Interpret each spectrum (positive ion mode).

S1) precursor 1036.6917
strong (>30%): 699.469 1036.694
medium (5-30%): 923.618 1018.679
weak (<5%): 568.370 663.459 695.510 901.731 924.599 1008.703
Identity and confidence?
[M+H]+ of C53H93N7O13; a weak lead is Pumilacidin B, CC(C)CCCCCCCCCC1CC(=O)NC(CCC(=O)O)C(=O)NC(CC(C)C)C(=O)NC(CC(C)C)C(=O)NC(CC(C)C)C(=O)NC(CC(=O)O)C(=O)NC(CC(C)C)C(=O)NC(C(C)C)C(=O)O1 or something close to it. Confidence 0.53. Elutes at 10.0 min.

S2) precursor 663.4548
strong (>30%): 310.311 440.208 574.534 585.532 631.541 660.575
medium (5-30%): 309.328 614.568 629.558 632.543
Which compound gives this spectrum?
The ion is C42H64O4P+. This scan alone may not settle the call. Some main peaks are unassigned, so the spectrum may be mixed. Elutes at 10.1 min.

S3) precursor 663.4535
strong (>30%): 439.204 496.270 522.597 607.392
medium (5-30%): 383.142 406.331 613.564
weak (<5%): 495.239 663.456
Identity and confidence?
The ion is C42H64O4P+. Elutes at 9.8 min.

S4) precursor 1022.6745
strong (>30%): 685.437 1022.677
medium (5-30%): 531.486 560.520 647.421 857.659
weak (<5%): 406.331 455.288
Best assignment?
Tentative composition C52H92N7O13+. Confidence 0.64. Elutes at 9.9 min.

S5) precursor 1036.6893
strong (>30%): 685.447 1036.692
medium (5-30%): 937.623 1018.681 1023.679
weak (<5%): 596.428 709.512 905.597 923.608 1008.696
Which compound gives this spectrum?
C53H94N7O13+; most likely C53H93N7O13 as [M+H]+. No structure assigned. Confidence 0.78. Elutes at 10.2 min.

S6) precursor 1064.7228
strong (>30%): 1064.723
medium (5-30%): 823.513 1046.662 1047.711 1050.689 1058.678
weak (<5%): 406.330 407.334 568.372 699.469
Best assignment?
Tentative composition C55H98N7O13+. This scan alone may not settle the call. Elutes at 9.8 min.

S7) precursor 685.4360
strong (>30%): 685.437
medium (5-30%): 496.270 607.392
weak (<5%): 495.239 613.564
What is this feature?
C42H63NaO4P+; most likely C42H63O4P as [M+Na]+. No structure assigned. This ion alone may not settle the call. Confidence 0.73. Elutes at 9.8 min.

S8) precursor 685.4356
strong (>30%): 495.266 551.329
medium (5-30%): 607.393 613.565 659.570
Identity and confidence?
[M+Na]+ of C42H63O4P; a weak lead is Tris(2,4-di-tert-butylphenyl)phosphate, CC(C)(C)c1ccc(OP(=O)(Oc2ccc(C(C)(C)C)cc2C(C)(C)C)Oc2ccc(C(C)(C)C)cc2C(C)(C)C)c(C(C)(C)C)c1 or something close to it. Confidence 0.70. Elutes at 10.1 min.
Possible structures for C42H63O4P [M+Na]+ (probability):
0.27 Tris(2,4-di-tert-butylphenyl)phosphate, CC(C)(C)c1ccc(OP(=O)(Oc2ccc(C(C)(C)C)cc2C(C)(C)C)Oc2ccc(C(C)(C)C)cc2C(C)(C)C)c(C(C)(C)C)c1
0.73 something else

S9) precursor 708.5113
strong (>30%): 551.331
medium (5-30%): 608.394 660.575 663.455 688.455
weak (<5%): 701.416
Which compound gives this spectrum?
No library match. Tentative formulas, best first: C44H71NO4P+, score 0.11. Mass differences fit C2H7N to 663.455. Elutes at 10.1 min.

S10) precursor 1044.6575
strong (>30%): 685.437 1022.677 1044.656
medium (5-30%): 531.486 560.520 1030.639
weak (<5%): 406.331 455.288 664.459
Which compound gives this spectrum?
[M+Na]+ of C52H91N7O13; probably Surfactin B, CC(C)CCCCCCCCC1CC(=O)NC(CCC(=O)O)C(=O)NC(CC(C)C)C(=O)NC(CC(C)C)C(=O)NC(C(C)C)C(=O)NC(CC(=O)O)C(=O)NC(CC(C)C)C(=O)NC(CC(C)C)C(=O)O1 or a near isomer. Confidence 0.76. Elutes at 9.9 min.

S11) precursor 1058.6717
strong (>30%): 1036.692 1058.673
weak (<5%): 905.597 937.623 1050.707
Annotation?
Tentative composition C53H93N7NaO13+. This scan alone may not settle the call. Elutes at 10.2 min.

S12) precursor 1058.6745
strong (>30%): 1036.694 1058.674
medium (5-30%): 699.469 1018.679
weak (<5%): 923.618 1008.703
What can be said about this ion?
Tentative composition C53H93N7NaO13+. Elutes at 10.0 min.

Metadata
Sample origin: Bacillus
Mass spectrometer: Waters Vion IMS QTof
Study design: Fermentation broths of 20 Bacillus strains were tested for antibacterial activity against a highly lethal Vibrio strain. Strains fall into two phylogenetic groups (B1 and B2), with B2 showing stronger inhibition. Metabolomics with PCA and OPLS-DA was used to find biomarkers of the active group.
Sample metadata: strain: Bacillus phylogenetic group B1; material: fermentation broth supernatant; extract: ethyl acetate; chromatography: Reversed phase; ACQUITY UPLC BEH C18 (50 x 2.1mm,1.7um)
Study: Metabolomics and Molecular Networking-Guided Screening of Bacillus-Derived Bioactive Compounds Against a Highly Lethal Vibrio Species
Accession: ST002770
